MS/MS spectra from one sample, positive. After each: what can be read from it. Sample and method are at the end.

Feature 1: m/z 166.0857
84.960	115
102.972	48
120.080	999	C8H10N+ phenylalanine immonium
143.996	47
149.060	69	C9H9O2+ loss of NH3
162.009	54
166.087	438	C9H12NO2+ precursor
Call: Best structure, with high confidence: Phenylalanine, NC(Cc1ccccc1)C(=O)O (C9H11NO2, [M+H]+). Class: Carboxylic acids and derivatives. A better scan would help confirm this. (p = 0.91). Elutes at 56 s.
Possible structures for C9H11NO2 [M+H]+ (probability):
- 0.91 Phenylalanine, NC(Cc1ccccc1)C(=O)O
- 0.09 not listed

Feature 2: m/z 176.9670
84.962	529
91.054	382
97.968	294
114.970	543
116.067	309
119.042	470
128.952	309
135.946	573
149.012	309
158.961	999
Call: Reads as inorganic or metal-containing ion. (p = 0.65). Elutes at 104 s.

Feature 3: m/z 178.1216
91.054	63	C7H7+ loss of C4H9NO
114.946	26
119.049	220	C8H7O+ loss of C3H9N
152.967	29
153.956	22
158.959	20
162.984	49
178.122	999	C11H16NO+ precursor
Call: Best ion formula, uncertain: C11H16NO+. (p = 0.51). Elutes at 115 s.

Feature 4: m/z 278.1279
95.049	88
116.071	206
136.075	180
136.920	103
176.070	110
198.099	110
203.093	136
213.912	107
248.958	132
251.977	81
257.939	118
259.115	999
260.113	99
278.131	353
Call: By mass alone: 116.071 C5H10NO2+, 95.049 C6H7O+. No confident formula. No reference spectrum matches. Elutes at 124 s.

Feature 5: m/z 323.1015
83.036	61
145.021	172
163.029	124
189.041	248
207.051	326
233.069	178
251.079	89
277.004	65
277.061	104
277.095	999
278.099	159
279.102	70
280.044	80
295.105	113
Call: Best ion formula, uncertain: C18H15N2O4+. A better scan would help confirm this. Elutes at 131 s.

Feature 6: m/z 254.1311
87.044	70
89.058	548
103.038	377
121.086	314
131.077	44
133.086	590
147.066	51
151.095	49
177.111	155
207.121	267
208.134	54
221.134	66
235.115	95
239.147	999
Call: No confident formula. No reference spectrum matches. Elutes at 132 s.

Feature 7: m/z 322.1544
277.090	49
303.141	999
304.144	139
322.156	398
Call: Best ion formula, uncertain: C19H20N3O2+. A better scan would help confirm this. Elutes at 135 s.

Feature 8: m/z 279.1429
75.043	85	C3H7O2+
103.039	999	C4H7O3+
147.068	144
157.026	99
177.116	87
184.052	104
189.060	85
191.092	107	C8H15O5+ loss of C4H8O2
214.988	82
234.048	82
237.008	121
254.957	104
256.941	82
258.977	93
Call: Best ion formula, uncertain: C12H23O7+. A better scan would help confirm this. (p = 0.82). Elutes at 140 s.

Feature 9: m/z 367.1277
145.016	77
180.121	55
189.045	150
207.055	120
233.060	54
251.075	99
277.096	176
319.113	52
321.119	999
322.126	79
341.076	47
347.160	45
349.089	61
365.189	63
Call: Best ion formula, uncertain: C20H19N2O5+. A better scan would help confirm this. Elutes at 143 s.

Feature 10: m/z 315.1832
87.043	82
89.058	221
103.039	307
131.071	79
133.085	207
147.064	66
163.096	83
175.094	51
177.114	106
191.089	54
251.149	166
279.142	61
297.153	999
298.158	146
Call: Reads as magnesium adduct ion (MgC15H31O3S+). (p = 0.50). Elutes at 143 s.

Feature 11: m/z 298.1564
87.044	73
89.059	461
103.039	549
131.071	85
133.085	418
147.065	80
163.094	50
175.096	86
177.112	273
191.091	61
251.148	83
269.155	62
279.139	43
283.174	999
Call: By mass alone: 89.059 C4H9O2+, 87.044 C4H7O2+. Commonly read as 89.059 (polyethylene glycol unit), though other structures fit. No confident formula. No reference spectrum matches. Elutes at 144 s.

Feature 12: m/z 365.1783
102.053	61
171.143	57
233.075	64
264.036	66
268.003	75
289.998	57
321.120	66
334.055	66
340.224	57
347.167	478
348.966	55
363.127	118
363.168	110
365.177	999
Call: Mass differences fit H2O to 347.167. Tentative formulas, best first: C21H22FN4O+, score 0.20. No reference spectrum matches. Elutes at 145 s.

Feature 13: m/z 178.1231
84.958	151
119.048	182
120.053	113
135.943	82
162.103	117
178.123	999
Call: The ion is C11H16NO+. A better scan would help confirm this. Elutes at 147 s.

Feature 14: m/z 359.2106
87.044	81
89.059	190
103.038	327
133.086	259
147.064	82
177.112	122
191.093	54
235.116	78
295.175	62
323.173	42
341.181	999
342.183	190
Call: Reads as magnesium adduct ion (MgC17H35O4S+). (p = 0.81). Elutes at 152 s.

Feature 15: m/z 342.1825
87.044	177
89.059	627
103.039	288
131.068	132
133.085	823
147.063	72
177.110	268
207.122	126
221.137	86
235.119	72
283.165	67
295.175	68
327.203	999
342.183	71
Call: Reads as magnesium adduct ion (MgC18H28N3S+). (p = 0.64). Elutes at 154 s.

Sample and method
Sample origin: Homo sapiens
Instrument: maXis impact HD
Sample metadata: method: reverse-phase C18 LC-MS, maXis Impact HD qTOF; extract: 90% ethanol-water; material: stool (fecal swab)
Study: American Gut Phase 1 - Metabolomics
